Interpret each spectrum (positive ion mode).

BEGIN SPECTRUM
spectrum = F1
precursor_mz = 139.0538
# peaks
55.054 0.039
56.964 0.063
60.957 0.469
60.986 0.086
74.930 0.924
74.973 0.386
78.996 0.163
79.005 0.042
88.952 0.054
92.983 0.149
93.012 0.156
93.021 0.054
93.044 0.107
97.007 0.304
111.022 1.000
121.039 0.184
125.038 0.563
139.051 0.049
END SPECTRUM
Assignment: Precursor loses C2H4 to 111.022, C3H6 to 97.007, C2H6O to 93.012. No confident formula. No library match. tR 17.6 min.

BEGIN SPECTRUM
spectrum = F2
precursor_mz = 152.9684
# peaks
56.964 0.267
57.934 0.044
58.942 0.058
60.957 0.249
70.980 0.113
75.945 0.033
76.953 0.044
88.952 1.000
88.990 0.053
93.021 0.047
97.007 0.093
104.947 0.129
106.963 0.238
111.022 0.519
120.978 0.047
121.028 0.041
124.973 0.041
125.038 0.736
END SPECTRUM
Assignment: Precursor loses CH2O2 to 106.963, CH2O2 + H2O to 88.952. No confident formula. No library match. tR 17.5 min.

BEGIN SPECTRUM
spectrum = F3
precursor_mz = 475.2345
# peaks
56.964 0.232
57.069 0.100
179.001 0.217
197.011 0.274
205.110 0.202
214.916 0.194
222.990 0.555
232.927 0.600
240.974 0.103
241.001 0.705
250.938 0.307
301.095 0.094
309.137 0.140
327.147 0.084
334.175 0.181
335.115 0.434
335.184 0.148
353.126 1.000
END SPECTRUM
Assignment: By mass alone: 57.069 C4H9+. No confident formula. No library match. tR 17.5 min.

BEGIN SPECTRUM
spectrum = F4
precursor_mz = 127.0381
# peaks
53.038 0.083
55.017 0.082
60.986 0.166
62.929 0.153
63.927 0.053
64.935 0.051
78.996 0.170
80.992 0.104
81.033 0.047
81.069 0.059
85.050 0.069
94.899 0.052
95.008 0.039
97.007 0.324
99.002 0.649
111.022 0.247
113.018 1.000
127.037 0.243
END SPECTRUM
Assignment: Ion formula C6H7O3+; adduct and structure open. This scan alone may not settle the call. Much of the strong signal is not assigned to this ion. tR 17.6 min.

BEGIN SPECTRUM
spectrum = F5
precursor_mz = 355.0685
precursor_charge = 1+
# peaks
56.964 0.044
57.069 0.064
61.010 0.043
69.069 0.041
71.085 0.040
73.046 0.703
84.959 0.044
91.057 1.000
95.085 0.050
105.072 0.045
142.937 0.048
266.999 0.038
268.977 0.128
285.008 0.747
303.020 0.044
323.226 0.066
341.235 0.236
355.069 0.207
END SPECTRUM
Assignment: Likely metal adduct ion. tR 17.5 min.

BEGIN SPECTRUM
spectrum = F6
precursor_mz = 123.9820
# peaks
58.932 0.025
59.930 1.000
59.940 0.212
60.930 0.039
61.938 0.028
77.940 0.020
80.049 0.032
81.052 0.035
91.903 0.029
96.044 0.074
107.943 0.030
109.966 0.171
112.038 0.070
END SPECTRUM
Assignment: No confident formula. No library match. tR 17.5 min.

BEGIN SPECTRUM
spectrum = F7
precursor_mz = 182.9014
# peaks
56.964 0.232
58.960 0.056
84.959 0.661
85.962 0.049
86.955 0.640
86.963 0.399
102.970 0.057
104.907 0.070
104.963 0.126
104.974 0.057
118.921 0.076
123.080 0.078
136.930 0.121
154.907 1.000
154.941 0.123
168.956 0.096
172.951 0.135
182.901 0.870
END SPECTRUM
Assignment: Likely inorganic or metal-containing ion. tR 17.5 min.

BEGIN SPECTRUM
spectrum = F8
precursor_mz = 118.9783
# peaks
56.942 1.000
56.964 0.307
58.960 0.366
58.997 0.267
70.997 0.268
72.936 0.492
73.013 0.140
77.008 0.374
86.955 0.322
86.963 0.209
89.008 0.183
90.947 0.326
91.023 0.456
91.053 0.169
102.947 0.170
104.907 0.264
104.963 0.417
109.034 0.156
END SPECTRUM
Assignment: Reads as iron adduct ion (FeC2H7O2+). tR 17.5 min.

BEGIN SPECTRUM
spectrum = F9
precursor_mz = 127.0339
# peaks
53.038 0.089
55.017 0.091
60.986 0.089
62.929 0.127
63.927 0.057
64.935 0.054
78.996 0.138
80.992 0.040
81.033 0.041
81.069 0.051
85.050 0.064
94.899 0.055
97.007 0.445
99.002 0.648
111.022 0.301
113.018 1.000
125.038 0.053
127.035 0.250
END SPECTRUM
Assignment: Precursor loses C2H4 to 99.002. By mass alone: 53.038 C4H5+. No confident formula. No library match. tR 17.6 min.

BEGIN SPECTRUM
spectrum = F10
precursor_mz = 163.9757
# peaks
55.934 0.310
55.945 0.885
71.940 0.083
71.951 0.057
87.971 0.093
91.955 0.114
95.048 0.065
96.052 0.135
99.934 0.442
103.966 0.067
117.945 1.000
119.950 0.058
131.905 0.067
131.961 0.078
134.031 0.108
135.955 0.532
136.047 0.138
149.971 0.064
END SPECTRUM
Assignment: Likely inorganic or metal-containing ion. tR 17.5 min.

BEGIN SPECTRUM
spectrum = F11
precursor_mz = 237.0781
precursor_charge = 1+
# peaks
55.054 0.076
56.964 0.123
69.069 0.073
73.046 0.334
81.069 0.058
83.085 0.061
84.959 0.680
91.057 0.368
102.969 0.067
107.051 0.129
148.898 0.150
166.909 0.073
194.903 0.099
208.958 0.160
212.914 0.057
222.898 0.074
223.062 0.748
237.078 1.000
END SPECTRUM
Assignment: Likely siloxane background ion. This scan alone may not settle the call. tR 17.5 min.

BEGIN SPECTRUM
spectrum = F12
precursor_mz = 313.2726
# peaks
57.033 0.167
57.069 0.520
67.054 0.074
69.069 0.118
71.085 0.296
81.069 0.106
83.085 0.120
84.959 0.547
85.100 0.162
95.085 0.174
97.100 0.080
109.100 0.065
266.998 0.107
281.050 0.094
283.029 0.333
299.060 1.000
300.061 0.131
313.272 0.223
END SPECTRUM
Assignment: Ion formula C19H37O3+; adduct and structure open. Much of the strong signal is not assigned to this ion. tR 17.6 min.

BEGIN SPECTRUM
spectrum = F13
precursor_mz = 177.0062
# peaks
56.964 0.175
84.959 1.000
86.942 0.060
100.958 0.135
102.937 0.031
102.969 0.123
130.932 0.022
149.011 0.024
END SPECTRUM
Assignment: Likely inorganic or metal-containing ion. tR 17.5 min.

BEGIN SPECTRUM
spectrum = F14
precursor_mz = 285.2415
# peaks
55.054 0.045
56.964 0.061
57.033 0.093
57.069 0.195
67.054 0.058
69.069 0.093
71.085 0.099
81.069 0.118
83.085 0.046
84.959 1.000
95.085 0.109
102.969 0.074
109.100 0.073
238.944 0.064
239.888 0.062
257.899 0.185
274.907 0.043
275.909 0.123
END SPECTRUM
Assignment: Ion formula C17H33O3+; adduct and structure open. Much of the strong signal is not assigned to this ion. tR 17.6 min.

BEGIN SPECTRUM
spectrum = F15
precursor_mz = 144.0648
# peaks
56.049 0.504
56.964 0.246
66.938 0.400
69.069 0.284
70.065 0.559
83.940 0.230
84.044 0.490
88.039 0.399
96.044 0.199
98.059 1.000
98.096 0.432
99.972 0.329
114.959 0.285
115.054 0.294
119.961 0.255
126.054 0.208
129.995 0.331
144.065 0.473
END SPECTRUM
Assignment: Ion formula C6H10NO3+; adduct and structure open. tR 17.6 min.

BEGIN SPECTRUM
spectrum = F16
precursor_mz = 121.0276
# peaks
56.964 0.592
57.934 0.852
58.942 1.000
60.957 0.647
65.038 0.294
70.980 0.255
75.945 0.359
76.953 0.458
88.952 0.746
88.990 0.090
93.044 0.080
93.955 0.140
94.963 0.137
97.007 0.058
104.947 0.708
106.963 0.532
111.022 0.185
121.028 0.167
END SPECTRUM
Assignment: Ion formula probably C7H5O2+. Much of the strong signal is not assigned to this ion. tR 17.5 min.

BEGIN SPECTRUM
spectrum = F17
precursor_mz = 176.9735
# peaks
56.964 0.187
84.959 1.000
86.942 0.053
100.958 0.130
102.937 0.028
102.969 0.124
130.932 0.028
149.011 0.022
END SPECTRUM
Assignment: Likely inorganic or metal-containing ion. tR 17.6 min.

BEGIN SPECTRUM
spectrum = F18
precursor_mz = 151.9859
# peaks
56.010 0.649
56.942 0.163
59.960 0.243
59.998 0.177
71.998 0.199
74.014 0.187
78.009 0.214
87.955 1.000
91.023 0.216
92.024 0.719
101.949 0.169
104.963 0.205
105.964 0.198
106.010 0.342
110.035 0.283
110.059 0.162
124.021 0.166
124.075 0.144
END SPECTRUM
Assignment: No confident formula. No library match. tR 17.6 min.

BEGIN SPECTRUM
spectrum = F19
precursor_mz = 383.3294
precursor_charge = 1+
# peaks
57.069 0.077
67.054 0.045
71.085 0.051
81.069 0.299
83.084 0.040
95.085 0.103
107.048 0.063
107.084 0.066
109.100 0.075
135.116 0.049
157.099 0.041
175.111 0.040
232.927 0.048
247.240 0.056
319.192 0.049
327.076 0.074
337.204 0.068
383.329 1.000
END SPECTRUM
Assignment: [M+H]+ of C27H42O; a weak lead is 3,5-cholestadien-7-one, CC(C)CCCC(C)C1CCC2C3C(=O)C=C4C=CCCC4(C)C3CCC12C or something close to it. Class: Steroids and steroid derivatives. tR 17.5 min.
Possible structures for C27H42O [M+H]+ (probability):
- 3,5-cholestadien-7-one, CC(C)CCCC(C)C1CCC2C3C(=O)C=C4C=CCCC4(C)C3CCC12C 41%
- CC(C)CCCC(C)C1CCC2C3=CC=C4CC(=O)CCC4(C)C3CCC21C 20%
- CC(C)CCCC(C)C1CCC2C3=CC(=O)C4CC=CCC4(C)C3CCC21C 6%
- other 33%
Peak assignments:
- 57.069 = C4H9+
- 67.054 = C5H7+
- 71.085 = C5H11+
- 81.069 = C6H9+
- 83.084 = C6H11+
- 95.085 = C7H11+
- 107.048 = C7H7O+
- 107.084 = C8H11+
- 109.100 = C8H13+
- 135.116 = C10H15+
- 157.099 = C12H13+
- 175.111 = C12H15O+
- 247.240 = C18H31+
- 383.329 = precursor

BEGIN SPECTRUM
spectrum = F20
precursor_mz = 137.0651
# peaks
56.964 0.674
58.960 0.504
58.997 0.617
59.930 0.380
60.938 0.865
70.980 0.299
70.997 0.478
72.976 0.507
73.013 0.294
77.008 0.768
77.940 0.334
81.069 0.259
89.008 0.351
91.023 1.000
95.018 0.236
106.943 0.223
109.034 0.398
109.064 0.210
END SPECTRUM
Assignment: Precursor loses C2H4 to 109.034, C3H6 to 95.018, C2H6O to 91.023. No confident formula. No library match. tR 17.5 min.

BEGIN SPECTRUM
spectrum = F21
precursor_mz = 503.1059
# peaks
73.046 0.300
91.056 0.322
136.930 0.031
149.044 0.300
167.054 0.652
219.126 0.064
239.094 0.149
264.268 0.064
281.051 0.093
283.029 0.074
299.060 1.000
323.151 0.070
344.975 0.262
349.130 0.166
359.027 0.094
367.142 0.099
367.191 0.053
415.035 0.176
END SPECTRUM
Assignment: Likely siloxane background ion. tR 17.6 min.

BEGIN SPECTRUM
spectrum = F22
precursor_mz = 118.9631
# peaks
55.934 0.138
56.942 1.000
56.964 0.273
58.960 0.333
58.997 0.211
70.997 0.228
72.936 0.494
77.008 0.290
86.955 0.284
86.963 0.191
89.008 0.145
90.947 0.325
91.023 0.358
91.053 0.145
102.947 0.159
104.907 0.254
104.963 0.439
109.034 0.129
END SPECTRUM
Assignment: Likely inorganic or metal-containing ion. tR 17.6 min.

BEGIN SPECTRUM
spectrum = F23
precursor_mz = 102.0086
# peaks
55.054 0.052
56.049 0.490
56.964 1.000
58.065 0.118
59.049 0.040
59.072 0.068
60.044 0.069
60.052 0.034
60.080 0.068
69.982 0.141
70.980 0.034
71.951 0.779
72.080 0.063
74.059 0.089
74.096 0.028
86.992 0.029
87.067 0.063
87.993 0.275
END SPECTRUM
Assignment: Precursor loses CH4O to 69.982. No confident formula. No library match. tR 17.6 min.

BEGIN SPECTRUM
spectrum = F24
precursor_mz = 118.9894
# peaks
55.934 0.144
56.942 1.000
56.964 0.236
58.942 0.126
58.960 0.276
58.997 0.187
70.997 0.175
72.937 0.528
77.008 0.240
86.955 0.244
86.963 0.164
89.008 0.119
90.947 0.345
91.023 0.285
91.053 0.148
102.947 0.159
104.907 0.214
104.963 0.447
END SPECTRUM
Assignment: Likely inorganic or metal-containing ion. tR 17.6 min.

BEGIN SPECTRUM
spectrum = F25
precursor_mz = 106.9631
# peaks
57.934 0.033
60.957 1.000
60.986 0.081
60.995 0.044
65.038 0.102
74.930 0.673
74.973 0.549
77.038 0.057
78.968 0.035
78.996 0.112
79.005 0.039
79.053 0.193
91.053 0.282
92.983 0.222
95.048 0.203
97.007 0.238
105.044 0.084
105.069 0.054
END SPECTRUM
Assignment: Precursor loses CH2O2 to 60.957. No confident formula. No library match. tR 17.5 min.

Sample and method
Mass spectrometer: Orbitrap Fusion Lumos
Run type: blank
Method: C18 HSS T3, positive mode
Study: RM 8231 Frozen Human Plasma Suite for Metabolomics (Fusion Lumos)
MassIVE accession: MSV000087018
